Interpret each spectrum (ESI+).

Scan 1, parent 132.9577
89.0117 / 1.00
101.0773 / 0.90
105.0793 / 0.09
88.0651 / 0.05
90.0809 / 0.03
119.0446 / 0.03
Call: Likely inorganic or metal-containing ion. A better scan would help confirm this. (p = 0.74). Elutes at 844 s.

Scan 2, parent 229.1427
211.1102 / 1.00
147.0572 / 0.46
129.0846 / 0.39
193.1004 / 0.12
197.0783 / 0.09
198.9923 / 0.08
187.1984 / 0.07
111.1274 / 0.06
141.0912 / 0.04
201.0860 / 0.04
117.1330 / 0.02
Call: Tentative composition C12H21O4+. A better scan would help confirm this. Much of the strong signal is not assigned to this ion. Elutes at 845 s.

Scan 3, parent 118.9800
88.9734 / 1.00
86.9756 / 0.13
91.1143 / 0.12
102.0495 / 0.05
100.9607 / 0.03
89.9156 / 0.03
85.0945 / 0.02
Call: Likely inorganic or metal-containing ion. (p = 0.65). Elutes at 845 s.

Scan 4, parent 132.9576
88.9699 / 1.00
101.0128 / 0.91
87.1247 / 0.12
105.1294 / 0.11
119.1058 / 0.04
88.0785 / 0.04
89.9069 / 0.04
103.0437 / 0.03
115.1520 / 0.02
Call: Likely inorganic or metal-containing ion. A better scan would help confirm this. (p = 0.66). Elutes at 845 s.

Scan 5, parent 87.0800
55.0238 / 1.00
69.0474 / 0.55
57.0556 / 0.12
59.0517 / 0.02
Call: Tentative composition C5H11O+. Much of the strong signal is not assigned to this ion. Elutes at 845 s.

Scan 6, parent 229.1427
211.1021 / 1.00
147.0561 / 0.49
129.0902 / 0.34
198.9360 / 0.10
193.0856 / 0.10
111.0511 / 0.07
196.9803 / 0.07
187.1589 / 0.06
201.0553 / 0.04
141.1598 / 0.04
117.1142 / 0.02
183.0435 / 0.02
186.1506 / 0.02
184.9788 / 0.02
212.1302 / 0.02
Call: The ion is C12H21O4+. A better scan would help confirm this. Much of the strong signal is not assigned to this ion. Elutes at 846 s.

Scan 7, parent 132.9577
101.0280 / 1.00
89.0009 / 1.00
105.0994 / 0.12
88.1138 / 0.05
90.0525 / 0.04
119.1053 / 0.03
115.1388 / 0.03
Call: Likely inorganic or metal-containing ion. A better scan would help confirm this. (p = 0.60). Elutes at 846 s.

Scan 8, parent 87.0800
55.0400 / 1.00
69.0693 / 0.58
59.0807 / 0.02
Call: Tentative composition C5H11O+. Much of the strong signal is not assigned to this ion. Elutes at 846 s.

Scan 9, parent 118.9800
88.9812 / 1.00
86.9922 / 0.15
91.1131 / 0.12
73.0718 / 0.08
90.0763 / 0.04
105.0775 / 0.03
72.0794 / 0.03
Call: Likely inorganic or metal-containing ion. A better scan would help confirm this. (p = 0.78). Elutes at 847 s.

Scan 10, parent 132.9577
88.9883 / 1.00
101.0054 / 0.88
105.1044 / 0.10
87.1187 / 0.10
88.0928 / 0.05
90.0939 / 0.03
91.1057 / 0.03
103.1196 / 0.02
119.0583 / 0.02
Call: Likely inorganic or metal-containing ion. A better scan would help confirm this. (p = 0.63). Elutes at 847 s.

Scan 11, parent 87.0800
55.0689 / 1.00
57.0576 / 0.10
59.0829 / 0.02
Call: Tentative composition C5H11O+. Much of the strong signal is not assigned to this ion. Elutes at 848 s.

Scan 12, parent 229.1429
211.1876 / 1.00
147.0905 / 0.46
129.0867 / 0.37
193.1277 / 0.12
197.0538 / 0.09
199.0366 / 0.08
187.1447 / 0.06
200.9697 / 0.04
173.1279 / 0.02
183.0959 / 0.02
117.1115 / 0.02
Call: Tentative composition C12H21O4+. A better scan would help confirm this. Much of the strong signal is not assigned to this ion. Elutes at 848 s.

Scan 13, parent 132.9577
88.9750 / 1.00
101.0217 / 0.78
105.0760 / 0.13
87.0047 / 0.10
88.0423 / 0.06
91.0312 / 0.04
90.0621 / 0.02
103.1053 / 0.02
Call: Likely inorganic or metal-containing ion. A better scan would help confirm this. (p = 0.76). Elutes at 848 s.

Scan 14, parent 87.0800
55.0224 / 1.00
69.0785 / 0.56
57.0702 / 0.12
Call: Tentative composition C5H11O+. A better scan would help confirm this. Much of the strong signal is not assigned to this ion. Elutes at 849 s.

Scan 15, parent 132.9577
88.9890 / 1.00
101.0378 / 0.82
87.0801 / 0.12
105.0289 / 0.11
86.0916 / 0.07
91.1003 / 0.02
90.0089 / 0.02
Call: Likely inorganic or metal-containing ion. A better scan would help confirm this. (p = 0.62). Elutes at 849 s.

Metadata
Source: Homo sapiens
Acquired on: LTQ Orbitrap Velos (Thermo Scientific)
Study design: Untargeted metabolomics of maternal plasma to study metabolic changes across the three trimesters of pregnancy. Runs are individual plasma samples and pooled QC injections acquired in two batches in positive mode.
Material: maternal plasma
Project: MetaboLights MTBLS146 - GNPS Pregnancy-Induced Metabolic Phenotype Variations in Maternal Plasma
Tags: Homo sapiens
